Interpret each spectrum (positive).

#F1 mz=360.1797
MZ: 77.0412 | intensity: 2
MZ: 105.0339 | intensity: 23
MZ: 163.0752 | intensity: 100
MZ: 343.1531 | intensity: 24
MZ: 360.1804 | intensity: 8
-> [M+NH4]+ of C20H22O5; a weak lead is Di(propylene glycol) dibenzoate, CC(COCC(C)OC(=O)c1ccccc1)OC(=O)c1ccccc1 or something close to it. (p = 0.58). It comes off at 55 s.
Structure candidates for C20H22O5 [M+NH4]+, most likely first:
- Di(propylene glycol) dibenzoate, CC(COCC(C)OC(=O)c1ccccc1)OC(=O)c1ccccc1: 40%
- 3-(3-benzoyloxypropoxy)propyl benzoate, O=C(OCCCOCCCOC(=O)c1ccccc1)c1ccccc1: 8%
- 2-(2-benzoyloxypropoxy)propyl benzoate, CC(COC(=O)c1ccccc1)OCC(C)OC(=O)c1ccccc1: 4%
- 2-(1-benzoyloxypropan-2-yloxy)propyl benzoate, CC(COC(=O)c1ccccc1)OC(C)COC(=O)c1ccccc1: 3%
- not listed: 45%
Annotated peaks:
- 360.1804 = precursor
- 343.1531 = C20H23O5+
- 163.0752 = C10H11O2+
- 105.0339 = C7H5O+

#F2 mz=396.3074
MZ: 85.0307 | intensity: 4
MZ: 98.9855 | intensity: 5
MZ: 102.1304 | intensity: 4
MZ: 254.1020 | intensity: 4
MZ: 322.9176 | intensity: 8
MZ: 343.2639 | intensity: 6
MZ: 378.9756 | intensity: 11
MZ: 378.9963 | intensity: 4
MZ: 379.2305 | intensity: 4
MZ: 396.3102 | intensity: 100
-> No annotation. It comes off at 55 s.

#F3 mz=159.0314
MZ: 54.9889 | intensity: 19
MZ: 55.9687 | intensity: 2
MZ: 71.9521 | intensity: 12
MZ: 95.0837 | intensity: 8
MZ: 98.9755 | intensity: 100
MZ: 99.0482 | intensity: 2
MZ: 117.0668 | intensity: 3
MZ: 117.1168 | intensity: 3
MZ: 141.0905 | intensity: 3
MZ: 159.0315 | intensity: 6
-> Likely inorganic or metal-containing ion. (p = 0.80). It comes off at 57 s.

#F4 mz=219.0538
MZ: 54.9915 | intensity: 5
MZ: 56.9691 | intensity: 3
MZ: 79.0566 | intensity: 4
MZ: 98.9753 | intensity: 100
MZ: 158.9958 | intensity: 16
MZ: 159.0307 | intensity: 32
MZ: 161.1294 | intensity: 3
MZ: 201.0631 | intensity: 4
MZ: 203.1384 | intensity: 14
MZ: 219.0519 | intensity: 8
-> Likely metal adduct ion. (p = 0.60). It comes off at 57 s.

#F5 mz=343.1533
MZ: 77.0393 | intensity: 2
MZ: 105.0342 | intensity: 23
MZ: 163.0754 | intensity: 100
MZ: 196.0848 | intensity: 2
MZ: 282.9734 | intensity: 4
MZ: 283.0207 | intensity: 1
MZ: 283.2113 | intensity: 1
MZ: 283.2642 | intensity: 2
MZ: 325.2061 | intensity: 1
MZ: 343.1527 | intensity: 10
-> [M+H]+ of C20H22O5; best candidate, uncertain: Di(propylene glycol) dibenzoate, CC(COCC(C)OC(=O)c1ccccc1)OC(=O)c1ccccc1. Class: Benzene and substituted derivatives. (p = 0.69). It comes off at 57 s.
Structure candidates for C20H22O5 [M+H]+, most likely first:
- Di(propylene glycol) dibenzoate, CC(COCC(C)OC(=O)c1ccccc1)OC(=O)c1ccccc1: 69%
- 2-(2-benzoyloxypropoxy)propyl benzoate, CC(COC(=O)c1ccccc1)OCC(C)OC(=O)c1ccccc1: 9%
- 3-(3-benzoyloxypropoxy)propyl benzoate, O=C(OCCCOCCCOC(=O)c1ccccc1)c1ccccc1: 8%
- 2-(1-benzoyloxypropan-2-yloxy)propyl benzoate, CC(COC(=O)c1ccccc1)OC(C)COC(=O)c1ccccc1: 8%
- not listed: 6%
Annotated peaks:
- 343.1527 = precursor
- 163.0754 = C10H11O2+
- 105.0342 = C7H5O+

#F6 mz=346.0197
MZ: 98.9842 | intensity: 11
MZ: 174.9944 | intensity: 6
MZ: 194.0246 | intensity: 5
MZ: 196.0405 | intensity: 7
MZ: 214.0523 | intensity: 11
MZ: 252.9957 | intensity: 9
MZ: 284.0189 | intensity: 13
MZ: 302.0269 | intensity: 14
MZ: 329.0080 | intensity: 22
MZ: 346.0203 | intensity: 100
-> Likely metal adduct ion. (p = 0.65). It comes off at 58 s.

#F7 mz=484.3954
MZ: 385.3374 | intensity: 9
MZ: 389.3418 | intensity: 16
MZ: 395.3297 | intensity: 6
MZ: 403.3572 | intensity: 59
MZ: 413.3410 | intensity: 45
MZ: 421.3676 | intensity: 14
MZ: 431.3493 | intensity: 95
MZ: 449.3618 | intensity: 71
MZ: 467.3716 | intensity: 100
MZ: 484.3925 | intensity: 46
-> Best ion formula, uncertain: C28H54NO5+. (p = 0.69). It comes off at 61 s.
Annotated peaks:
- 467.3716 = C28H51O5+
- 449.3618 = C28H49O4+
- 421.3676 = C27H49O3+
- 413.3410 = C28H45O2+
- 403.3572 = C27H47O2+
- 395.3297 = C28H43O+
- 389.3418 = C26H45O2+

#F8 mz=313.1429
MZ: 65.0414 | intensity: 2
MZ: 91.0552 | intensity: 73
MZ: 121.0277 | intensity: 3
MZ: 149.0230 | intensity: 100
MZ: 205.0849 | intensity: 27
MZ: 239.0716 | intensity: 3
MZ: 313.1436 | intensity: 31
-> [M+H]+ of C19H20O4; probably Benzyl butyl phthalate, CCCCOC(=O)c1ccccc1C(=O)OCc1ccccc1 or a near isomer. Class: Benzene and substituted derivatives. (p = 0.81). It comes off at 62 s.
Structure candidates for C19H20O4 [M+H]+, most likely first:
- Benzyl butyl phthalate, CCCCOC(=O)c1ccccc1C(=O)OCc1ccccc1: 45%
- not listed: 55%
Annotated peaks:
- 313.1436 = precursor
- 205.0849 = C12H13O3+
- 149.0230 = C8H5O3+
- 91.0552 = C7H7+

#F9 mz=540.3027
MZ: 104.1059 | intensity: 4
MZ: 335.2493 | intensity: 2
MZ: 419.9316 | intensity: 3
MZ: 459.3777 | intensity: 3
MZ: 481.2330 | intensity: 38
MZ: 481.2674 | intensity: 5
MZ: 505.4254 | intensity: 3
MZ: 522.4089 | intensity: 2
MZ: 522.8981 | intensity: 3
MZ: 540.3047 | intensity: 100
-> Best ion formula, uncertain: C26H48NNaO7P+. A better scan would help confirm this. (p = 0.61). It comes off at 63 s.
Annotated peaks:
- 540.3047 = precursor
- 481.2674 = C24H43NaO6P+
- 481.2330 = C23H39NaO7P+

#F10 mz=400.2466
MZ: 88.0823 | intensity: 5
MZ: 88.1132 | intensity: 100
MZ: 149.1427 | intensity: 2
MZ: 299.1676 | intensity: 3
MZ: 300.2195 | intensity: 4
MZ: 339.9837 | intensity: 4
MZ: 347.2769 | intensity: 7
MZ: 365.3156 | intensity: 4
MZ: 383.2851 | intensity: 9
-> Best ion formula, uncertain: C22H35NNaO4+. Another ion of the same compound would help confirm this. It comes off at 65 s.

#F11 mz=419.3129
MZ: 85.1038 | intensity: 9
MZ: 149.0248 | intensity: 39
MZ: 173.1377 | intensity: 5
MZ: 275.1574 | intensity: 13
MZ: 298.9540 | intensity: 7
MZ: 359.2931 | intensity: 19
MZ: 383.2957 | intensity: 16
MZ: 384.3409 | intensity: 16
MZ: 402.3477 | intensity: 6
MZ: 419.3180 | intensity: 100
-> Composition C26H43O4+; not identified further. A better scan would help confirm this. It comes off at 65 s.

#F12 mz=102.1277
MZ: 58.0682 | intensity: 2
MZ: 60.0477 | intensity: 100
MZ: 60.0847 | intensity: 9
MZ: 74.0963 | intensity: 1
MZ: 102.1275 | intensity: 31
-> Best ion formula, uncertain: C6H16N+. It comes off at 67 s.

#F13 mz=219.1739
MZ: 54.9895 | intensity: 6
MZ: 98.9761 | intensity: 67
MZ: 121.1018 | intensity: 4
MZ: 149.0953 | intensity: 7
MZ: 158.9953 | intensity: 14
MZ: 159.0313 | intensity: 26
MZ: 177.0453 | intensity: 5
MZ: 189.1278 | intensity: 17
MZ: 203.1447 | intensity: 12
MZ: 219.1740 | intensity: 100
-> Best ion formula, uncertain: C15H23O+. The call may need more than this one scan. It comes off at 67 s.

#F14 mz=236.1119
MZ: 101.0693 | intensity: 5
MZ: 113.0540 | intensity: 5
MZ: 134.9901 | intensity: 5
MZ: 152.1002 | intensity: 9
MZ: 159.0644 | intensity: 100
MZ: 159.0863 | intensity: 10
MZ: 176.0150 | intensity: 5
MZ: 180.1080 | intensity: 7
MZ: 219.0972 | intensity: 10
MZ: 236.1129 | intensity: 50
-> Best ion formula, uncertain: C9H18NO6+. (p = 0.66). It comes off at 68 s.
Structure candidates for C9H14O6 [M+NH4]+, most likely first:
- triacetin, CC(=O)OCC(COC(C)=O)OC(C)=O: 38%
- not listed: 62%
Annotated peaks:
- 236.1129 = precursor
- 159.0644 = C7H11O4+

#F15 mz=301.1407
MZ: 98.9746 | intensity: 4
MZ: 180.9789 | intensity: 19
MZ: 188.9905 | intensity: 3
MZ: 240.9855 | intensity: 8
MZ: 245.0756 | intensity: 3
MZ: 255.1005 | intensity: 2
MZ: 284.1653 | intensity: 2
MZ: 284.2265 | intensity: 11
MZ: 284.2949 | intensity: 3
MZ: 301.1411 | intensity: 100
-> Composition C16H22NaO4+; not identified further. Another ion of the same compound would help confirm this. It comes off at 68 s.

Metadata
Source given for the study: Homo sapiens
Data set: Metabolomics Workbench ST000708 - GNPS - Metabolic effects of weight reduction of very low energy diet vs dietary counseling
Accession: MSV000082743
